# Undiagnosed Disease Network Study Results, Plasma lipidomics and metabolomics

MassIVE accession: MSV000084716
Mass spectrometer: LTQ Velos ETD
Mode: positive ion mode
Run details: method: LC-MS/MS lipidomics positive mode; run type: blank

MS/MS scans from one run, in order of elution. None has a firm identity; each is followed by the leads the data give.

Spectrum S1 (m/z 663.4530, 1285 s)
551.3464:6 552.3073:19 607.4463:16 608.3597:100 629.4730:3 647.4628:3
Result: The ion is C42H64O4P+. A better scan would help confirm this. Some main peaks are unassigned, so the spectrum may be mixed.

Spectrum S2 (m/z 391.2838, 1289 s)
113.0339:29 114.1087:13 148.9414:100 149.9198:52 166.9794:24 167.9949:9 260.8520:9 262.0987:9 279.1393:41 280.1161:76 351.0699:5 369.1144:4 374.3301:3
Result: Ion formula probably C24H39O4+. A better scan would help confirm this. Some main peaks are unassigned, so the spectrum may be mixed.

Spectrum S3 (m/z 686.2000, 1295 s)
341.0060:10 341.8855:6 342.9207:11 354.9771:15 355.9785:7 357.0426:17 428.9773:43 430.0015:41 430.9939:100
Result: Reads as siloxane background ion. A better scan would help confirm this. Confidence 0.93.

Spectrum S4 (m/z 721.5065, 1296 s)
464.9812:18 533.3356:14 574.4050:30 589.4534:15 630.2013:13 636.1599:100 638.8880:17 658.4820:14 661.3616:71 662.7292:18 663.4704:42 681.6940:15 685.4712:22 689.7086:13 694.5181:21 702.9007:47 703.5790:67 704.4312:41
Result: Ion formula probably C38H73O12+. A better scan would help confirm this.

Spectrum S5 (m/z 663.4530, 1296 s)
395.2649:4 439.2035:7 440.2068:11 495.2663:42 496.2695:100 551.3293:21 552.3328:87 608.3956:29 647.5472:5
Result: [M+H]+ of C42H63O4P, probably Tris(2,4-di-tert-butylphenyl)phosphate, CC(C)(C)c1ccc(OP(=O)(Oc2ccc(C(C)(C)C)cc2C(C)(C)C)Oc2ccc(C(C)(C)C)cc2C(C)(C)C)c(C(C)(C)C)c1. Likely class: Organic phosphoric acids and derivatives. Confidence 0.81.
Chance of each structure for C42H63O4P [M+H]+: Tris(2,4-di-tert-butylphenyl)phosphate, CC(C)(C)c1ccc(OP(=O)(Oc2ccc(C(C)(C)C)cc2C(C)(C)C)Oc2ccc(C(C)(C)C)cc2C(C)(C)C)c(C(C)(C)C)c1, p=0.81 | none of these, p=0.19
Peak assignments: m/z 439.2035 C26H32O4P+ | m/z 495.2663 C30H40O4P+ | m/z 551.3293 C34H48O4P+ | m/z 552.3328 C34H49O4P+• | m/z 608.3956 C38H57O4P+•

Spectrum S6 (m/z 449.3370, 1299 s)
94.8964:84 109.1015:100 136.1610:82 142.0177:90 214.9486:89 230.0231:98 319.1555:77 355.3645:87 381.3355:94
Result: Ion formula probably C26H45N2O4+. A better scan would help confirm this.

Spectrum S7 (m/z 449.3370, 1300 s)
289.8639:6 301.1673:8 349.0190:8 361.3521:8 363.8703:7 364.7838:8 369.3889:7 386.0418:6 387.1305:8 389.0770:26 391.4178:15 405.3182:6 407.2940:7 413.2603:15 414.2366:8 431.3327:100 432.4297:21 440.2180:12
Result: Ion formula probably C26H45N2O4+. A better scan would help confirm this.

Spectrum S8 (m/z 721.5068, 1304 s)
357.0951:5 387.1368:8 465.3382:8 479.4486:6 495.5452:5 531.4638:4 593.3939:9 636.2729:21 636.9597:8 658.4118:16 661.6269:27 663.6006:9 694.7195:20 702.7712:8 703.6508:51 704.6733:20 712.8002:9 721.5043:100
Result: Ion formula probably C38H73O12+. A better scan would help confirm this. Some main peaks are unassigned, so the spectrum may be mixed.

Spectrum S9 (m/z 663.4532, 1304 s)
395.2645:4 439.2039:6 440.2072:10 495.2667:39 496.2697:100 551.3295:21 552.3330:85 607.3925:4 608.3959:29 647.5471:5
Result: [M+H]+ of C42H63O4P, probably Tris(2,4-di-tert-butylphenyl)phosphate, CC(C)(C)c1ccc(OP(=O)(Oc2ccc(C(C)(C)C)cc2C(C)(C)C)Oc2ccc(C(C)(C)C)cc2C(C)(C)C)c(C(C)(C)C)c1. Confidence 0.81.
Chance of each structure for C42H63O4P [M+H]+: Tris(2,4-di-tert-butylphenyl)phosphate, CC(C)(C)c1ccc(OP(=O)(Oc2ccc(C(C)(C)C)cc2C(C)(C)C)Oc2ccc(C(C)(C)C)cc2C(C)(C)C)c(C(C)(C)C)c1, p=0.81 | none of these, p=0.19
Peak assignments: m/z 439.2039 C26H32O4P+ | m/z 495.2667 C30H40O4P+ | m/z 551.3295 C34H48O4P+ | m/z 552.3330 C34H49O4P+• | m/z 608.3959 C38H57O4P+•

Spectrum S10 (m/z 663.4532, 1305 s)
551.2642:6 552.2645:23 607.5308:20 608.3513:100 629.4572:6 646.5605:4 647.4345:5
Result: The ion is C42H64O4P+. A better scan would help confirm this. Some main peaks are unassigned, so the spectrum may be mixed.

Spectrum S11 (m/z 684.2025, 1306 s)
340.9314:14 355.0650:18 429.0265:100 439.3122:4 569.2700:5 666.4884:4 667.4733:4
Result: Reads as siloxane background ion. A better scan would help confirm this. Confidence 0.93.

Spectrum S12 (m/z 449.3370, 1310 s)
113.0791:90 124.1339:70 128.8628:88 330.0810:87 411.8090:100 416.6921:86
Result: Ion formula probably C26H45N2O4+. A better scan would help confirm this.

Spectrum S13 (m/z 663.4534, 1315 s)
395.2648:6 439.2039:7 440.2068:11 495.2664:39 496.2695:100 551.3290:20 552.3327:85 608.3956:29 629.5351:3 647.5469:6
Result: [M+H]+ of C42H63O4P, probably Tris(2,4-di-tert-butylphenyl)phosphate, CC(C)(C)c1ccc(OP(=O)(Oc2ccc(C(C)(C)C)cc2C(C)(C)C)Oc2ccc(C(C)(C)C)cc2C(C)(C)C)c(C(C)(C)C)c1. Likely class: Organic phosphoric acids and derivatives. Confidence 0.81.
Chance of each structure for C42H63O4P [M+H]+: Tris(2,4-di-tert-butylphenyl)phosphate, CC(C)(C)c1ccc(OP(=O)(Oc2ccc(C(C)(C)C)cc2C(C)(C)C)Oc2ccc(C(C)(C)C)cc2C(C)(C)C)c(C(C)(C)C)c1, p=0.81 | none of these, p=0.19
Peak assignments: m/z 439.2039 C26H32O4P+ | m/z 495.2664 C30H40O4P+ | m/z 551.3290 C34H48O4P+ | m/z 552.3327 C34H49O4P+• | m/z 608.3956 C38H57O4P+•

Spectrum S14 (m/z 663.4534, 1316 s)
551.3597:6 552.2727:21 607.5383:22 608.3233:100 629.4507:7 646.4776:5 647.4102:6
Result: The ion is C42H64O4P+. A better scan would help confirm this. Some main peaks are unassigned, so the spectrum may be mixed.

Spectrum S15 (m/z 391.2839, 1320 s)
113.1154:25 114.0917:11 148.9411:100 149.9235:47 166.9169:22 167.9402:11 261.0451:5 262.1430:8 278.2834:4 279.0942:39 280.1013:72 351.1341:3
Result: Ion formula probably C24H39O4+. A better scan would help confirm this. Some main peaks are unassigned, so the spectrum may be mixed.

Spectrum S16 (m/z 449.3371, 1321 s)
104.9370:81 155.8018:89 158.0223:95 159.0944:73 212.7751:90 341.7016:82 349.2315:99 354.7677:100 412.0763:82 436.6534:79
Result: Ion formula probably C26H45N2O4+. A better scan would help confirm this.

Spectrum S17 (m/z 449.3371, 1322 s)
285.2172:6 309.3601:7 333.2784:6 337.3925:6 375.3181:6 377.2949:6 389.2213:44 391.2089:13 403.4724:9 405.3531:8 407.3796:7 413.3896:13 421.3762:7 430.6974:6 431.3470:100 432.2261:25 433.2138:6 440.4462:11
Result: Ion formula probably C26H45N2O4+. A better scan would help confirm this. Some main peaks are unassigned, so the spectrum may be mixed.

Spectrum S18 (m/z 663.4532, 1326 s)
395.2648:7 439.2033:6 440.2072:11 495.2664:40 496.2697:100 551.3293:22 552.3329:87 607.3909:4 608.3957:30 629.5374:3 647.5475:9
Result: [M+H]+ of C42H63O4P, probably Tris(2,4-di-tert-butylphenyl)phosphate, CC(C)(C)c1ccc(OP(=O)(Oc2ccc(C(C)(C)C)cc2C(C)(C)C)Oc2ccc(C(C)(C)C)cc2C(C)(C)C)c(C(C)(C)C)c1. Likely class: Organic phosphoric acids and derivatives. Confidence 0.81.
Chance of each structure for C42H63O4P [M+H]+: Tris(2,4-di-tert-butylphenyl)phosphate, CC(C)(C)c1ccc(OP(=O)(Oc2ccc(C(C)(C)C)cc2C(C)(C)C)Oc2ccc(C(C)(C)C)cc2C(C)(C)C)c(C(C)(C)C)c1, p=0.81 | none of these, p=0.19
Peak assignments: m/z 439.2033 C26H32O4P+ | m/z 495.2664 C30H40O4P+ | m/z 551.3293 C34H48O4P+ | m/z 552.3329 C34H49O4P+• | m/z 608.3957 C38H57O4P+•

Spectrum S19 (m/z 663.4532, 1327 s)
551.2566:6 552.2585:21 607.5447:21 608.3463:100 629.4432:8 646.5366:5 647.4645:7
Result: The ion is C42H64O4P+. A better scan would help confirm this. Some main peaks are unassigned, so the spectrum may be mixed.

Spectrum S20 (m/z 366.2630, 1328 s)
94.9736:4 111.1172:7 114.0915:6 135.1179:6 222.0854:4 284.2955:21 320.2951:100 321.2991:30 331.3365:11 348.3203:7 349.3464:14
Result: Low-mass fragments fit 135.1179 C10H15+, 111.1172 C8H15+. No formula scored well. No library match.

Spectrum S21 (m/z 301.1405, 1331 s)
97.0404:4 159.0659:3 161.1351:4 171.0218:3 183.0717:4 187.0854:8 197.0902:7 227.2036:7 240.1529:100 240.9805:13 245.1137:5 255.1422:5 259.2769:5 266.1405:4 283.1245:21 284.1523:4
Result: The ion is C16H22NaO4+. This ion alone may not settle the call. Some main peaks are unassigned, so the spectrum may be mixed.

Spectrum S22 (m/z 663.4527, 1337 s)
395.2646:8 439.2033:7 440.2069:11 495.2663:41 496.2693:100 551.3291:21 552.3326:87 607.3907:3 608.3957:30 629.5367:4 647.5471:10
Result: [M+H]+ of C42H63O4P, probably Tris(2,4-di-tert-butylphenyl)phosphate, CC(C)(C)c1ccc(OP(=O)(Oc2ccc(C(C)(C)C)cc2C(C)(C)C)Oc2ccc(C(C)(C)C)cc2C(C)(C)C)c(C(C)(C)C)c1. Likely class: Organic phosphoric acids and derivatives. Confidence 0.81.
Chance of each structure for C42H63O4P [M+H]+: Tris(2,4-di-tert-butylphenyl)phosphate, CC(C)(C)c1ccc(OP(=O)(Oc2ccc(C(C)(C)C)cc2C(C)(C)C)Oc2ccc(C(C)(C)C)cc2C(C)(C)C)c(C(C)(C)C)c1, p=0.81 | none of these, p=0.19
Peak assignments: m/z 439.2033 C26H32O4P+ | m/z 495.2663 C30H40O4P+ | m/z 551.3291 C34H48O4P+ | m/z 552.3326 C34H49O4P+• | m/z 608.3957 C38H57O4P+•

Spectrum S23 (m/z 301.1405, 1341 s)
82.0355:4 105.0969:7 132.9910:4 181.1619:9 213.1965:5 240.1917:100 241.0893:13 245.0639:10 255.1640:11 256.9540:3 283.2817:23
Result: Ion formula probably C16H22NaO4+. This ion alone may not settle the call. Some main peaks are unassigned, so the spectrum may be mixed.

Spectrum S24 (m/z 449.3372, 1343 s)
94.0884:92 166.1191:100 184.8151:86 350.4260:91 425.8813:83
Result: Ion formula probably C26H45N2O4+. A better scan would help confirm this.

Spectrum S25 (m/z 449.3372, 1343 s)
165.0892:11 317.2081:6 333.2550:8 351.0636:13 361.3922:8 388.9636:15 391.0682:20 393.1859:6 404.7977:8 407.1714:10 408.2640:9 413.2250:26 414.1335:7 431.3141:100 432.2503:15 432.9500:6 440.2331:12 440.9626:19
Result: Ion formula probably C26H45N2O4+. A better scan would help confirm this. Some main peaks are unassigned, so the spectrum may be mixed.
